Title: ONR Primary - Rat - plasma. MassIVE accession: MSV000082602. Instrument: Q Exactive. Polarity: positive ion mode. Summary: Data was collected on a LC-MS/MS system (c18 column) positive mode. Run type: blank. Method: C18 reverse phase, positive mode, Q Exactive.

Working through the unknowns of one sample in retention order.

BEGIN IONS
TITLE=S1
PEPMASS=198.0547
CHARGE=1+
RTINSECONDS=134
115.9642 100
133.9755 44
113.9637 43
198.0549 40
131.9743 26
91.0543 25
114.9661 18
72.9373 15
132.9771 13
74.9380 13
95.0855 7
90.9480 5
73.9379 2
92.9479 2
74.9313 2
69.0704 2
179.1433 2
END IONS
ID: Unknown.

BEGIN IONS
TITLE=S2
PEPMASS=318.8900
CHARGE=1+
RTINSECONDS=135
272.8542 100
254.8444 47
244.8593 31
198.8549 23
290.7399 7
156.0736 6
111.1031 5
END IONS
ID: Likely inorganic or metal-containing ion. Confidence 0.80.

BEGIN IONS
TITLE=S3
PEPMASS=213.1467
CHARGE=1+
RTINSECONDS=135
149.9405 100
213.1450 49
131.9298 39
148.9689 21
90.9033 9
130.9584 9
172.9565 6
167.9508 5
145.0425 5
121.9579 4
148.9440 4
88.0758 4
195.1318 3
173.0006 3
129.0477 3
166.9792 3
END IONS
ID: Likely inorganic or metal-containing ion. Confidence 0.80.

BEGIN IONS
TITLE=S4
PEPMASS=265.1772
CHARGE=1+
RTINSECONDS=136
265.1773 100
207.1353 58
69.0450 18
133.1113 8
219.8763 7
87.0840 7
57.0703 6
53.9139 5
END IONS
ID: No annotation.

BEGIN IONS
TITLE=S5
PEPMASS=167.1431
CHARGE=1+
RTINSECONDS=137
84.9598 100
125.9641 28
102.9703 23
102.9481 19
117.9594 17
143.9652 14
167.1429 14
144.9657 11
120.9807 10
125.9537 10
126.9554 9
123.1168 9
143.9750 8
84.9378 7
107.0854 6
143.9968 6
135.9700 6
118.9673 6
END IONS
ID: Likely inorganic or metal-containing ion. Confidence 0.80.

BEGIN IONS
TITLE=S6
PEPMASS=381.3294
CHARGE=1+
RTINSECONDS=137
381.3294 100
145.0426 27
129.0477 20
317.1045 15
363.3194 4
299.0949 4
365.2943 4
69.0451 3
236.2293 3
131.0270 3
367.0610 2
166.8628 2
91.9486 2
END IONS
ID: Mass differences fit H2O to 363.3194.

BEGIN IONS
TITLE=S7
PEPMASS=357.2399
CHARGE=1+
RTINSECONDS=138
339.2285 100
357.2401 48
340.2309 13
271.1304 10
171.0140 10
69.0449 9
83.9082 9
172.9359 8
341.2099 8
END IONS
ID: No confident match or formula.

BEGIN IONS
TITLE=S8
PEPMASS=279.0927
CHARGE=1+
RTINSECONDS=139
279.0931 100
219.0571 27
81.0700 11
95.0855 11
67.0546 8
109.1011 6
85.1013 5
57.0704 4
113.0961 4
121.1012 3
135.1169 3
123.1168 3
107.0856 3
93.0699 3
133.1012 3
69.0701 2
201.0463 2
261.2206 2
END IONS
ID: The ion is C18H16OP+.

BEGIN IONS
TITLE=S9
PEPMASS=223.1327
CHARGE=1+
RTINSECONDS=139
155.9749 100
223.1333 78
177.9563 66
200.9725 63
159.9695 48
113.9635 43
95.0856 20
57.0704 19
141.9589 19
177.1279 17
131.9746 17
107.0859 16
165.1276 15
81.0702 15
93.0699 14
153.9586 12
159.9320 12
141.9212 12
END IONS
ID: Ion formula probably C13H19O3+. The call may need more than this one scan. Some main peaks are unassigned, so the spectrum may be mixed.

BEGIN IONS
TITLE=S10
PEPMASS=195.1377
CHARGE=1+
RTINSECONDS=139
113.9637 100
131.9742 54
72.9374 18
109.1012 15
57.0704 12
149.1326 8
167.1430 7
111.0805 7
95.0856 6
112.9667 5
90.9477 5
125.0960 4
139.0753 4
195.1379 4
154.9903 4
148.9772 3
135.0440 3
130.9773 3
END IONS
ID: Ion formula probably C12H19O2+. Some main peaks are unassigned, so the spectrum may be mixed.

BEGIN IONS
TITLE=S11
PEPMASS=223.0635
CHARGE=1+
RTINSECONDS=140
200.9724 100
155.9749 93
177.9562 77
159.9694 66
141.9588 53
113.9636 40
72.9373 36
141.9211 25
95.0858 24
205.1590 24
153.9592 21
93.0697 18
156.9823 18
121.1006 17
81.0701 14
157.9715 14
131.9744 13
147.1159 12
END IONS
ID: Likely inorganic or metal-containing ion. Confidence 0.80.

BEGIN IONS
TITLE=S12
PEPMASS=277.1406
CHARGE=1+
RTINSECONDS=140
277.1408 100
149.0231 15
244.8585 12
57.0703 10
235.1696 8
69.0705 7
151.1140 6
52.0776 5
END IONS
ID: The ion is C14H22NaO4+. This ion alone may not settle the call.

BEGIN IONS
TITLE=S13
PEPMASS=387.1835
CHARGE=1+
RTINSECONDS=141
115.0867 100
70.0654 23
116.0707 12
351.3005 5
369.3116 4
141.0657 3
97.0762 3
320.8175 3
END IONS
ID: Candidate ion formulas, none certain: C22H28ClN2O2+ (80% of fragment height).

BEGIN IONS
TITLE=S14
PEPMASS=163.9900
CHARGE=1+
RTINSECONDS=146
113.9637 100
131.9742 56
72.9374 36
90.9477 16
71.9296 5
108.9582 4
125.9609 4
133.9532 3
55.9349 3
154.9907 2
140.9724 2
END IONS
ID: Likely inorganic or metal-containing ion. Confidence 0.80.

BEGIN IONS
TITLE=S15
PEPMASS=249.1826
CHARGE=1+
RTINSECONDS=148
249.1829 100 C14H26NaO2+ precursor
95.0857 12 C7H11+ (loss of C7H15NaO2)
81.0701 6 C6H9+ (loss of C8H17NaO2)
171.0140 4
82.9451 3
225.1211 3
189.1652 3
109.1013 3 C8H13+ (loss of C6H13NaO2)
58.9499 2
END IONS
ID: Likely formula C14H26O2 ([M+Na]+, ion C14H26NaO2+). This ion alone may not settle the call. Confidence 0.88.

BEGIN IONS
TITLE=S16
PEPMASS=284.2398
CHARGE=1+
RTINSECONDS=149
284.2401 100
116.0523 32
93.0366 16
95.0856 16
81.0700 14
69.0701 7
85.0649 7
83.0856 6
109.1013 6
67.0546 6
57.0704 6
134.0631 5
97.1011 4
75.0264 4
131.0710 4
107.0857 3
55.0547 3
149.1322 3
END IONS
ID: Unassigned.

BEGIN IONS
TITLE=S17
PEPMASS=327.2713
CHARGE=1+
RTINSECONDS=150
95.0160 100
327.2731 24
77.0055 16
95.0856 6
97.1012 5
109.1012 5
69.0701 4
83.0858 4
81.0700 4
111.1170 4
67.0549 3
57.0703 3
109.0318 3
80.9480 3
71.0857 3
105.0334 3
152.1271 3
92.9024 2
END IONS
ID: No annotation.

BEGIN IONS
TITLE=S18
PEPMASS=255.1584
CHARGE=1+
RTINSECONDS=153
89.0597 100
155.0703 41 C8H11O3+ (loss of C6H12O)
57.0704 38 C4H9+ (loss of C10H14O4)
55.0548 22 C4H7+
101.0960 16 C6H13O+ (loss of C8H10O3)
111.0438 14 C6H7O2+ (loss of C8H16O2)
214.2166 13
69.0702 11 C5H9+ (loss of C9H14O4)
145.1222 10 C8H17O2+ (loss of C6H6O2)
83.0856 10 C6H11+ (loss of C8H12O4)
95.0853 4 C7H11+ (loss of C7H12O4)
139.0753 4
80.9477 4
195.1389 4
109.1009 3
149.1338 3
255.1594 3 C14H23O4+ precursor
177.1633 3
END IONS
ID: Ion formula probably C14H23O4+. Confidence 0.61.

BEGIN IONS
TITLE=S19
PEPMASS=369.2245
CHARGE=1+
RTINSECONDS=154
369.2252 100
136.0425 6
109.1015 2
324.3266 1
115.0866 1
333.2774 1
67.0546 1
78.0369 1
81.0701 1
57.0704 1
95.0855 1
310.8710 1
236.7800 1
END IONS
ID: Unassigned.

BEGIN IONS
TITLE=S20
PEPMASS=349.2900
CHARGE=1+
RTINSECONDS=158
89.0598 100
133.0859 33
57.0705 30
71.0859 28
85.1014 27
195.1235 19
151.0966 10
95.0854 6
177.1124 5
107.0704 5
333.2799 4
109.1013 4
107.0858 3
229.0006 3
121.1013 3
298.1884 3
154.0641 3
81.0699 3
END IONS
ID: Not annotated.

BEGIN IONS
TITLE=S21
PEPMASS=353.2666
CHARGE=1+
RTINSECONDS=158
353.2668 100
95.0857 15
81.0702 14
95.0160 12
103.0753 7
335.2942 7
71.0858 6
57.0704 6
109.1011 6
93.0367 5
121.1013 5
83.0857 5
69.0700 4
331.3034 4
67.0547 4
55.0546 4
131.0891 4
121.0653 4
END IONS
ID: Unassigned.

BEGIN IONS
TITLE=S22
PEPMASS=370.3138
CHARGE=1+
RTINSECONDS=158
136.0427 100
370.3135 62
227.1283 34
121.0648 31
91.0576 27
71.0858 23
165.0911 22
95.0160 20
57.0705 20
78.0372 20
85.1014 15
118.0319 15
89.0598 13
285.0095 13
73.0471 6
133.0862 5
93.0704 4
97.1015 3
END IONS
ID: No annotation.

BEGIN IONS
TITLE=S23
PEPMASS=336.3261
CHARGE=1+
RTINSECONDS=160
81.0701 100 C6H9+
95.0855 81 C7H11+
319.2998 73 C22H39O+ (loss of NH3)
109.1012 68 C8H13+
83.0857 68 C6H11+
69.0702 66 C5H9+
336.3275 47 C22H42NO+ precursor
97.1012 45 C7H13+
67.0546 43 C5H7+
123.1167 40 C9H15+
121.1014 35 C9H13+
301.2889 34 C22H37+ (loss of H2O + NH3)
57.0704 33 C4H9+
135.1171 32 C10H15+
55.0548 26 C4H7+
149.1326 24 C11H17+ (loss of C11H25NO)
133.1013 22 C10H13+
71.0859 20 C5H11+
END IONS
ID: A weak lead: FA 22:2 amide, C22H41NO, [M+H]+. Confidence 0.92.

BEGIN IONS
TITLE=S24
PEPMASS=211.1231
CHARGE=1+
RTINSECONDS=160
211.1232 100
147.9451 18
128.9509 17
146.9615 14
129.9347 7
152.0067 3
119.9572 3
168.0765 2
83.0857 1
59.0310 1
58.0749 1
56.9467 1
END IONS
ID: Not annotated.

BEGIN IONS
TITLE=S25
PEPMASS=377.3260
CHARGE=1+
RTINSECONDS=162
89.0598 100
57.0704 73 C4H9+
71.0858 69 C5H11+
133.0861 44
85.1013 38 C6H13+
195.1230 38 C8H19O5+ (loss of C13H26)
177.1135 12
377.3262 8 C21H45O5+ precursor
97.1008 7 C7H13+
151.0960 7 C6H15O4+
95.0856 7 C7H11+
127.8286 6
172.8270 6
170.9629 6
79.9384 6
128.8577 6
128.0506 6
END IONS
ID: Tentatively 2-[2-[2-(2-tridecoxyethoxy)ethoxy]ethoxy]ethanol, CCCCCCCCCCCCCOCCOCCOCCOCCO or a related isomer (C21H44O5, [M+H]+). Likely class: Organooxygen compounds. Confidence 0.52.
Candidates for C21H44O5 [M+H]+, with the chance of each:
  2-[2-[2-(2-tridecoxyethoxy)ethoxy]ethoxy]ethanol, CCCCCCCCCCCCCOCCOCCOCCOCCO, p=0.46
  other, p=0.54
